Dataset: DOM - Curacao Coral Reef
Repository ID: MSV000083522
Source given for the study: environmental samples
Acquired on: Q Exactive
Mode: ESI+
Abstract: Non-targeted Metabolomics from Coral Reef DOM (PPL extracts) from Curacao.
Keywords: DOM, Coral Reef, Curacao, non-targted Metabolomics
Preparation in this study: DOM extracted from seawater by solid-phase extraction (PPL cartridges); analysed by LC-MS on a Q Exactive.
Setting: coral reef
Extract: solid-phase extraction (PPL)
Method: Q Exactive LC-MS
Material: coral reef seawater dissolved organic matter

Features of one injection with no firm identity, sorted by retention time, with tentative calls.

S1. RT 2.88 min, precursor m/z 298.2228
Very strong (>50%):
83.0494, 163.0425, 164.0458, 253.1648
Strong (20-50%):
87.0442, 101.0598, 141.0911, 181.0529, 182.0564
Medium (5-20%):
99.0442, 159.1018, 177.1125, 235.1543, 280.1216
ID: Ion formula probably C13H32NO6+. A better scan would help confirm this.

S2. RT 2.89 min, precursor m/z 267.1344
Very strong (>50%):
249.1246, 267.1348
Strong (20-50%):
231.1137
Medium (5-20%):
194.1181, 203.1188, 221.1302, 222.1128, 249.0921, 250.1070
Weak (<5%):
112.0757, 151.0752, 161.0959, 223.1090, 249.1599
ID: Likely formula C13H18N2O4 ([M+H]+, ion C13H19N2O4+).

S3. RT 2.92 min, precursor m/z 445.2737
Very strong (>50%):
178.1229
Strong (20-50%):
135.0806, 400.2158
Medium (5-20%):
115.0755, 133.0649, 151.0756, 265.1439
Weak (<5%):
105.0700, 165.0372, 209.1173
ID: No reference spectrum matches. Tentative formulas, best first: C22H41N2O5S+ 0.77. Top candidate: [M+H]+ of C22H40N2O5S. Under C22H41N2O5S+: peaks explained: 400.2158 C20H34NO5S+, 265.1439 C15H21O4+, 178.1229 C11H16NO+, 165.0372 C9H9OS+, 151.0756 C9H11O2+, 135.0806 C9H11O+, 133.0649 C9H9O+, 115.0755 C6H11O2+. Losses from the precursor: C2H7N to 400.2158.

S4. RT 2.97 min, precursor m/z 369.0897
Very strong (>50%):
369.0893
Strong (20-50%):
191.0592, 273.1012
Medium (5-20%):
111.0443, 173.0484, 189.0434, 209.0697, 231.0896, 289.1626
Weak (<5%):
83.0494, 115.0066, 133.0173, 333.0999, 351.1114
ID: Likely metal adduct ion. Confidence 0.53.

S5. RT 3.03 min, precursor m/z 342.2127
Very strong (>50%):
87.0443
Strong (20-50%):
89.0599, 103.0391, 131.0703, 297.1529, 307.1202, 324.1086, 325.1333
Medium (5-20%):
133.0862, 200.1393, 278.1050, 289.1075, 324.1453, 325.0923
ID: Likely formula C14H28O8 ([M+NH4]+, ion C14H32NO8+).

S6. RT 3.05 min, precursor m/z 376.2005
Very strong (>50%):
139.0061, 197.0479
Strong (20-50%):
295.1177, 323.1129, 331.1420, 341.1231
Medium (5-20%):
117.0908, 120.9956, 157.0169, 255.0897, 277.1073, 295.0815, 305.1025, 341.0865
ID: Probably not a sample metabolite as such: calcium adduct ion, CaC16H34NO6+. Confidence 0.67.

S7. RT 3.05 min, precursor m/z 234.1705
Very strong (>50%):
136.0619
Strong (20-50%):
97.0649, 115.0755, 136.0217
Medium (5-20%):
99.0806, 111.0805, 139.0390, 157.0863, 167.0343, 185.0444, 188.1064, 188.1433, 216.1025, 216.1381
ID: Ion formula probably C11H24NO4+. Another ion of the same compound would help confirm this.

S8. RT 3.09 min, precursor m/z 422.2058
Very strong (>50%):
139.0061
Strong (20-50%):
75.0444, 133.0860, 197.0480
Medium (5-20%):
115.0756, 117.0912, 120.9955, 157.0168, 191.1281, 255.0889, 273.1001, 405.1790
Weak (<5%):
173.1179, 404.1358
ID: Likely formula C15H32O10S ([M+NH4]+, ion C15H36NO10S+). Confidence 0.71.
Annotated peaks: 75.0444 C3H7O2+; 115.0756 C6H11O2+; 117.0912 C6H13O2+; 120.9955 C3H5O3S+; 133.0860 C6H13O3+; 139.0061 C3H7O4S+; 157.0168 C3H9O5S+; 191.1281 C9H19O4+; 197.0480 C6H13O5S+; 273.1001 C9H21O7S+; 405.1790 C15H33O10S+ loss of NH3

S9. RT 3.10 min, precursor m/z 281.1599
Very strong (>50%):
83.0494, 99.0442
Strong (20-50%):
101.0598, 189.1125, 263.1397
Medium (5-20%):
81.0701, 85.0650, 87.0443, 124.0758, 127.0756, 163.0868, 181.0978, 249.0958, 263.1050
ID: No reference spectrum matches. Tentative formulas, best first: C12H25O7+ 0.48. Low-mass fragments fit 124.0758 C7H10NO+, 101.0598 C5H9O2+, 87.0443 C4H7O2+, 85.0650 C5H9O+, 81.0701 C6H9+.

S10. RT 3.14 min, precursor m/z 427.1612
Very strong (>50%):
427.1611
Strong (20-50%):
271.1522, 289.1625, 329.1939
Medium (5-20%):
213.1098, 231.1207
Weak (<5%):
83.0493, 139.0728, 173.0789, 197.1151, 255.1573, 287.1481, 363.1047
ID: Ion formula probably C15H32NaO10S+. Another ion of the same compound would help confirm this. Confidence 0.66.
Annotated peaks: 173.0789 C6H14NaO4+; 197.1151 C9H18NaO3+; 213.1098 C9H18NaO4+; 255.1573 C12H24NaO4+; 271.1522 C12H24NaO5+; 287.1481 C14H23O6+; 289.1625 C12H26NaO6+; 329.1939 C15H30NaO6+ loss of H2O4S; 427.1611 precursor

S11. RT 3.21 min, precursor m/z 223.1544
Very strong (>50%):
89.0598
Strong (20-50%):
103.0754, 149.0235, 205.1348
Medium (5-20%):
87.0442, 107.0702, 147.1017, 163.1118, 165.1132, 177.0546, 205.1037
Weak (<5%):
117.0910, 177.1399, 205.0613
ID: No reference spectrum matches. Tentative formulas, best first: C10H23O5+ 0.37. Low-mass fragments fit 165.1132 C8H13N4+, 147.1017 C7H15O3+, 107.0702 C4H11O3+, 103.0754 C5H11O2+, 89.0598 C4H9O2+.

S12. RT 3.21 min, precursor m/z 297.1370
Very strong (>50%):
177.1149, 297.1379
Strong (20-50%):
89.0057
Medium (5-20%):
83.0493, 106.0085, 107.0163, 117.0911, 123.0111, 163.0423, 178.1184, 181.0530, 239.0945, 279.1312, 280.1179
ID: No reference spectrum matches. Formula: undetermined. Low-mass fragments fit 117.0911 C6H13O2+, 83.0493 C5H7O+.

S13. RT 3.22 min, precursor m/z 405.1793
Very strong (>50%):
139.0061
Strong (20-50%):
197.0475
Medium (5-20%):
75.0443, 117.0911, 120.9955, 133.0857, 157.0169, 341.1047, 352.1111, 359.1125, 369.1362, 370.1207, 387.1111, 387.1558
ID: Ion formula probably C15H33O10S+. Another ion of the same compound would help confirm this. Confidence 0.69.
Annotated peaks: 75.0443 C3H7O2+; 117.0911 C6H13O2+; 120.9955 C3H5O3S+; 133.0857 C6H13O3+; 139.0061 C3H7O4S+; 157.0169 C3H9O5S+; 197.0475 C6H13O5S+

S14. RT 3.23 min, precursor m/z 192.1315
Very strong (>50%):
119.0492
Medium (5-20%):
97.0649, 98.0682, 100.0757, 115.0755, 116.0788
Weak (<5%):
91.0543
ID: Ion formula C9H19O4+; adduct and structure open. The selected precursor is its M+1 isotope peak.

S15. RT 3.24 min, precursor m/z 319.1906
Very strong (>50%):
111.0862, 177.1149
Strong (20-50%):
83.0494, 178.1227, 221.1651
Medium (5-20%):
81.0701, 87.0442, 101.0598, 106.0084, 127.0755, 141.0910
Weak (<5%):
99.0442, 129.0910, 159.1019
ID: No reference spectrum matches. Formula: undetermined. Low-mass fragments fit 141.0910 C8H13O2+, 127.0755 C7H11O2+, 101.0598 C5H9O2+, 87.0442 C4H7O2+, 83.0494 C5H7O+, 81.0701 C6H9+.
